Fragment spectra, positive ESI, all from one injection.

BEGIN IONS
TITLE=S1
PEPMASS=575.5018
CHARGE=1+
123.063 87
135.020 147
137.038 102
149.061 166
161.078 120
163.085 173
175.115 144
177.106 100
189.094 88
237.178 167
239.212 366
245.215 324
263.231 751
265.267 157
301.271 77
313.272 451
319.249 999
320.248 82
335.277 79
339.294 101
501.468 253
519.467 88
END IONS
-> Composition C37H67O4+; not identified further. A better scan would help confirm this. Much of the strong signal is not assigned to this ion. Observed at 27.2 min.

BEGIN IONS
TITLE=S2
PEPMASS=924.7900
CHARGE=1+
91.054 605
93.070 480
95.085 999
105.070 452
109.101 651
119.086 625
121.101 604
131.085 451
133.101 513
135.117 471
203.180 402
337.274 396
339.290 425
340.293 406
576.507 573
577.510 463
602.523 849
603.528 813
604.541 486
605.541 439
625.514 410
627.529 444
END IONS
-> Ion formula probably C59H104NO6+. Observed at 27.2 min.

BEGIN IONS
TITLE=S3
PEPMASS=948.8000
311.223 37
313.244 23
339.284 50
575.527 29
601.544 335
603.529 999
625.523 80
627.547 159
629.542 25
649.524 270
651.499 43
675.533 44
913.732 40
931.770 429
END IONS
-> Composition C61H106NO6+; not identified further. A better scan would help confirm this. Observed at 27.3 min.

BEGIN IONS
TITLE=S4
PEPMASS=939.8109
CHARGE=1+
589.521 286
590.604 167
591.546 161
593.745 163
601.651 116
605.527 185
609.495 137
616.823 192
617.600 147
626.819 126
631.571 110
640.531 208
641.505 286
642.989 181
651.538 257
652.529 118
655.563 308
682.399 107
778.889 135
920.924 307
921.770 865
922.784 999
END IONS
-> Ion formula probably C59H107N2O6+. Another ion of the same compound would help confirm this. (p = 0.76). Observed at 27.3 min.
Peaks:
  589.521 C38H69O4+
  591.546 C37H71N2O3+
  605.527 C37H69N2O4+
  609.495 C36H67NO6+•
  617.600 C40H77N2O2+
  631.571 C44H73NO+•
  640.531 C41H70NO4+
  652.529 C42H70NO4+
  655.563 C38H75N2O6+
  922.784 C59H104NO6+ (NH3 lost)

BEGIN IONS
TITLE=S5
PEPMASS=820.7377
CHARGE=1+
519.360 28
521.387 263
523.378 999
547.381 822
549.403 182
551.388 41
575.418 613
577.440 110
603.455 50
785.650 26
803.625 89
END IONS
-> Ion formula probably C51H98NO6+. Much of the strong signal is not assigned to this ion. Observed at 27.2 min.

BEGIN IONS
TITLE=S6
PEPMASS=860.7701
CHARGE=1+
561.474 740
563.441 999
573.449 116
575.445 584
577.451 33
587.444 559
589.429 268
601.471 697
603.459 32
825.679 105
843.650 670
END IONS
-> Ion formula probably C54H102NO6+. A better scan would help confirm this. Much of the strong signal is not assigned to this ion. Observed at 27.4 min.

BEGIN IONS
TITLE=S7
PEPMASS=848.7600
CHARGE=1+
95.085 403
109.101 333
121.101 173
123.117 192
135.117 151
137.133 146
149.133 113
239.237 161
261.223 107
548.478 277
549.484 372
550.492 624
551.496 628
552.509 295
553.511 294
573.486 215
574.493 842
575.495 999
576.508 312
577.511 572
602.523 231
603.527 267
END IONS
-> Composition C53H100NO6+; not identified further. What was isolated is the M+2 isotope of that ion. Observed at 27.3 min.

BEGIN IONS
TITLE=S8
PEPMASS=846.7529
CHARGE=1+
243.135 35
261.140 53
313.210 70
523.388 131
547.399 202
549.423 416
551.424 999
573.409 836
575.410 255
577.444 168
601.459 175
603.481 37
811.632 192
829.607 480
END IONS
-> Ion formula probably C53H100NO6+. A better scan would help confirm this. Much of the strong signal is not assigned to this ion. Observed at 27.4 min.

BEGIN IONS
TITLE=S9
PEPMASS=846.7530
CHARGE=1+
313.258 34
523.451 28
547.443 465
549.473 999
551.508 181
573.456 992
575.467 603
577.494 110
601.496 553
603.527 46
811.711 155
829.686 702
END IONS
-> Ion formula probably C53H100NO6+. Much of the strong signal is not assigned to this ion. Observed at 27.3 min.

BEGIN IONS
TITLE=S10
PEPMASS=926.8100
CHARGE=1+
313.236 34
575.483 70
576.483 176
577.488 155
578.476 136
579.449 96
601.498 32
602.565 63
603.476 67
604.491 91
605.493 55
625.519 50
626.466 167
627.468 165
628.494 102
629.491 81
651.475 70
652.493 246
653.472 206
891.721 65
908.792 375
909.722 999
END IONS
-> Ion formula probably C59H106NO6+. What was isolated is the M+2 isotope of that ion. Observed at 27.5 min.

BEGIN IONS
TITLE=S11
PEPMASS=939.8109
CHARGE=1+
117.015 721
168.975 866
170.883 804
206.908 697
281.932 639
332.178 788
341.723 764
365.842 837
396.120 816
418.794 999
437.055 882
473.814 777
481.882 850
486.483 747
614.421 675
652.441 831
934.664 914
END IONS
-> Ion formula probably C59H107N2O6+. Another ion of the same compound would help confirm this. Observed at 27.3 min.

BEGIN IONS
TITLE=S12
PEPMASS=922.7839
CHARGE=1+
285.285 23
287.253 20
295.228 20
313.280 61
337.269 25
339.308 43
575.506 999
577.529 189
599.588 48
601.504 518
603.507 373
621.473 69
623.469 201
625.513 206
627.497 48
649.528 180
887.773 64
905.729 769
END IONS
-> Composition C59H104NO6+; not identified further. A better scan would help confirm this. Observed at 27.2 min.

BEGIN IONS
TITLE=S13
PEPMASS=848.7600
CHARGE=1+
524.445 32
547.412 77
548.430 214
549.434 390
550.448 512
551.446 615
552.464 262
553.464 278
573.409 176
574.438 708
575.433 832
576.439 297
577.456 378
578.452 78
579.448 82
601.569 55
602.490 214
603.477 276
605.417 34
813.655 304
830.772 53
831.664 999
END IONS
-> Composition C53H100NO6+; not identified further. What was isolated is the M+2 isotope of that ion. Observed at 27.3 min.

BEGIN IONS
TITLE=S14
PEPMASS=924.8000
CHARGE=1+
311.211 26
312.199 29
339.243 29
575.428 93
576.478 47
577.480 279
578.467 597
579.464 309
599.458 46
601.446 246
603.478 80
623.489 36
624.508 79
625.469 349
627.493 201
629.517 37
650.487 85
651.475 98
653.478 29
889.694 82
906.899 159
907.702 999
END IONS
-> Composition C59H106NO6+; not identified further. A better scan would help confirm this. Observed at 27.4 min.

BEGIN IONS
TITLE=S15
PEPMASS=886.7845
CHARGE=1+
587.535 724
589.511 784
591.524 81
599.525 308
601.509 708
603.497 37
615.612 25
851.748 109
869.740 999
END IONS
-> Composition C56H104NO6+; not identified further. Observed at 27.4 min.

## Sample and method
Organism or sample type: Homo sapiens
Acquired on: LTQ Velos ETD
Preparation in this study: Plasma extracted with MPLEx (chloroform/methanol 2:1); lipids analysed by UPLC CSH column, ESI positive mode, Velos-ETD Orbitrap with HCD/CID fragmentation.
This injection: material: blood plasma; method: LC-MS/MS lipidomics, positive mode; clinical group: undiagnosed disease network participant (proband or relative)
Project: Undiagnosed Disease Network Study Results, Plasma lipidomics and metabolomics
